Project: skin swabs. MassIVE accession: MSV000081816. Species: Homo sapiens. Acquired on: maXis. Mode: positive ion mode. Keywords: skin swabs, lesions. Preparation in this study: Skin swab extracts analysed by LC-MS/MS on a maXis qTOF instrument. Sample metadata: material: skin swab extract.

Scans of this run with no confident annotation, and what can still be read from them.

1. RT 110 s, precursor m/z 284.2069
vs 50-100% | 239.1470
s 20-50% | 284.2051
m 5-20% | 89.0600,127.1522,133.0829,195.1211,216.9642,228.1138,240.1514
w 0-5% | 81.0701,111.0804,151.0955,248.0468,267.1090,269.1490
Likely formula C12H26O6 ([M+NH4]+, ion C12H30NO6+). Likely class: Organooxygen compounds. This scan alone may not settle the call.
Peak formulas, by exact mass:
  89.0600 = C4H9O2+
  111.0804 = C7H11O+
  151.0955 = C6H15O4+
  195.1211 = C8H19O5+ (C4H11NO lost)
  239.1470 = C10H23O6+ (C2H7N lost)
  284.2051 = C12H30NO6+ precursor
Structure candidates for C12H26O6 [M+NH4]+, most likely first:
  3,6,9,12,15-Pentaoxaheptadecan-1-ol, CCOCCOCCOCCOCCOCCO, p=49%
  not listed, p=51%

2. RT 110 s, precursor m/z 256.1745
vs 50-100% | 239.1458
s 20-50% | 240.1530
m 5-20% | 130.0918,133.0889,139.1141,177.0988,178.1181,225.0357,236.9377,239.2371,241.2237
Tentative composition C10H26NO6+. This ion alone may not settle the call.
Peak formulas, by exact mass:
  239.1458 = C10H23O6+ (NH3 lost)

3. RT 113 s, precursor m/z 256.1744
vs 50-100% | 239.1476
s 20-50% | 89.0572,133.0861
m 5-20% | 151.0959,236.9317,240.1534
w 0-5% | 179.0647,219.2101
Likely pentaethylene glycol, OCCOCCOCCOCCOCCO (C10H22O6, [M+NH4]+).
Peak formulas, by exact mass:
  133.0861 = C6H13O3+ (*CCOCCOCCO)
  151.0959 = C6H15O4+ (*OCCOCCOCCO)
  239.1476 = C10H23O6+ (NH3 lost)
Structure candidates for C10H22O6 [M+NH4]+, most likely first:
  pentaethylene glycol, OCCOCCOCCOCCOCCO, p=86%
  not listed, p=14%

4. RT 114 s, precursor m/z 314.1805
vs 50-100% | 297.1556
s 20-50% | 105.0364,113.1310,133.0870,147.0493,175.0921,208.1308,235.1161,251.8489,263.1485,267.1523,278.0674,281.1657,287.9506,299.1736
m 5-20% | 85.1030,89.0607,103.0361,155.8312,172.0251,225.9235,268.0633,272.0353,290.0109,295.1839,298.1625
Ion formula C12H28NO8+; adduct and structure open. This scan alone may not settle the call.

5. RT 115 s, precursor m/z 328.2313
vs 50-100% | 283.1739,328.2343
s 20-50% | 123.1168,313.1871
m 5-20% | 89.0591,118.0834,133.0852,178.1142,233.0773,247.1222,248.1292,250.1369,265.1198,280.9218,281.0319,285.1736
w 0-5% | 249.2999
Precursor loses C2H7N to 283.1739. By mass alone: 89.0591 C4H9O2+.

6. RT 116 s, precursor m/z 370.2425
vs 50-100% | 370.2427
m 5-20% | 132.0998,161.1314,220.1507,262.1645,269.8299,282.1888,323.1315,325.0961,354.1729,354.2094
Tentative composition C16H36NO8+. This scan alone may not settle the call.

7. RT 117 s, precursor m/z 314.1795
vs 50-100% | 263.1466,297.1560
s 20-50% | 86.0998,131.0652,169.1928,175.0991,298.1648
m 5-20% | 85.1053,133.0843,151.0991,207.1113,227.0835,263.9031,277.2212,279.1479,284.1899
Tentative composition C12H28NO8+. This scan alone may not settle the call.

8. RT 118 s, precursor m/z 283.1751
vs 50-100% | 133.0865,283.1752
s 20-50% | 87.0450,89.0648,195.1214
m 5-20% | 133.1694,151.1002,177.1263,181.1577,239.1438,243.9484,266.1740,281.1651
Likely formula C12H26O7 ([M+H]+, ion C12H27O7+). This scan alone may not settle the call.
Peak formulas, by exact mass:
  87.0450 = C4H7O2+
  133.0865 = C6H13O3+
  195.1214 = C8H19O5+ (C4H8O2 lost)
  283.1752 = C12H27O7+ precursor
Structure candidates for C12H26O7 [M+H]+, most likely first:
  Hexaethylene glycol, OCCOCCOCCOCCOCCOCCO, p=35%
  not listed, p=65%

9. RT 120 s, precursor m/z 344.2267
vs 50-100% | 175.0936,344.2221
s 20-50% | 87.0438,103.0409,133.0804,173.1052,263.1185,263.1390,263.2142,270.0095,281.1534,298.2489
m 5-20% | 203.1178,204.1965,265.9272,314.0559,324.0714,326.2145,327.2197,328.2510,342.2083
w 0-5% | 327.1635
Precursor loses H2O to 326.2145. By mass alone: 87.0438 C4H7O2+.

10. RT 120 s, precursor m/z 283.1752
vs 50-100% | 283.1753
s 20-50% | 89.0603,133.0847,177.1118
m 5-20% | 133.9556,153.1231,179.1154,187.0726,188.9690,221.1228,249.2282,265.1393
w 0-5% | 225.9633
Tentatively Hexaethylene glycol, OCCOCCOCCOCCOCCOCCO or a related isomer (C12H26O7, [M+H]+). Likely class: Organooxygen compounds.
Peak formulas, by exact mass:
  89.0603 = C4H9O2+
  133.0847 = C6H13O3+
  177.1118 = C8H17O4+
  283.1753 = C12H27O7+ precursor
Structure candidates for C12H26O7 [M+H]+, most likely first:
  Hexaethylene glycol, OCCOCCOCCOCCOCCOCCO, p=43%
  not listed, p=57%

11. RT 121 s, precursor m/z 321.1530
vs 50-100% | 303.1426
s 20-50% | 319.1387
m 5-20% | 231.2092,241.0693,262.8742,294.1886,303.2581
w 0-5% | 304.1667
Tentative formulas, best first: C14H25O8+, score 0.74. If right, neutral C14H24O8, [M+H]+. Under C14H25O8+: fragments: 303.1426 C14H23O7+, 241.0693 C11H13O6+. Precursor loses H2O to 303.1426.

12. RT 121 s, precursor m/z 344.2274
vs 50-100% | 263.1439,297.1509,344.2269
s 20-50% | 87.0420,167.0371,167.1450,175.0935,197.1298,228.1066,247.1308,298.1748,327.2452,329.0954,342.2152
Tentative composition C14H34NO8+. This scan alone may not settle the call. Much of the strong signal is not assigned to this ion.

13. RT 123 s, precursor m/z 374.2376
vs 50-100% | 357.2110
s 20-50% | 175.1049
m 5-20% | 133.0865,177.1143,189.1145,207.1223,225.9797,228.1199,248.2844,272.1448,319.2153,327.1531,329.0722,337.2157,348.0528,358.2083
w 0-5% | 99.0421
Likely formula C15H32O9 ([M+NH4]+, ion C15H36NO9+). Likely class: Glycerolipids. This scan alone may not settle the call.
Peak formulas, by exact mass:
  99.0421 = C5H7O2+
  133.0865 = C6H13O3+
  357.2110 = C15H33O9+ (NH3 lost)
  358.2083 = C14H32NO9+ (CH4 lost)
Structure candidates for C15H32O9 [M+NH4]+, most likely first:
  OCCOCCOCCOCCOCC(O)COCCOCCO (in silico), p=5%
  1,3-bis[2-[2-(2-hydroxyethoxy)ethoxy]ethoxy]propan-2-ol, OCCOCCOCCOCC(O)COCCOCCOCCO, p=5%
  OCCOCCOCCOCCOCCOCC(O)COCCO (in silico), p=3%
  not listed, p=87%

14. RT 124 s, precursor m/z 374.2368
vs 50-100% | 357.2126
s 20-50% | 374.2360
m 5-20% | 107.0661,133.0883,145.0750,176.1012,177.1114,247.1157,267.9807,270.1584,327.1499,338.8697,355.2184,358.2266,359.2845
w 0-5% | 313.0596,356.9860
Likely formula C15H32O9 ([M+NH4]+, ion C15H36NO9+). Likely class: Glycerolipids. This scan alone may not settle the call.
Peak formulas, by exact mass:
  177.1114 = C8H17O4+
  357.2126 = C15H33O9+ (NH3 lost)
  374.2360 = C15H36NO9+ precursor
Structure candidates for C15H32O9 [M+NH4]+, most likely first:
  OCCOCCOCCOCCOCC(O)COCCOCCO (in silico), p=5%
  1,3-bis[2-[2-(2-hydroxyethoxy)ethoxy]ethoxy]propan-2-ol, OCCOCCOCCOCC(O)COCCOCCOCCO, p=5%
  OCCOCCOCCOCCOCCOCC(O)COCCO (in silico), p=3%
  not listed, p=87%

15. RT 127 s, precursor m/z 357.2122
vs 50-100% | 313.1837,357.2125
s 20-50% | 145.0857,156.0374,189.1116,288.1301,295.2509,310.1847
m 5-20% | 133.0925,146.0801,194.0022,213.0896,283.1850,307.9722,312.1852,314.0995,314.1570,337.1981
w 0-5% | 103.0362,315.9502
Ion formula C15H33O9+; adduct and structure open. This ion alone may not settle the call.
